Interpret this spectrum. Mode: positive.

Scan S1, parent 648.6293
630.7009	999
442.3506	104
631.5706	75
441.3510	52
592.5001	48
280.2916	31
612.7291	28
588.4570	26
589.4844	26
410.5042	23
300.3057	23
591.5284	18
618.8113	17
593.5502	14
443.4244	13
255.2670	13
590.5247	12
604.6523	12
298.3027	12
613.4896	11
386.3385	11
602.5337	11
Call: Ion formula C42H82NO3+; adduct and structure open. A better scan would help confirm this. Eluted at 24.6 min.

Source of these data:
Mass spectrometer: LTQ Velos ETD
Sample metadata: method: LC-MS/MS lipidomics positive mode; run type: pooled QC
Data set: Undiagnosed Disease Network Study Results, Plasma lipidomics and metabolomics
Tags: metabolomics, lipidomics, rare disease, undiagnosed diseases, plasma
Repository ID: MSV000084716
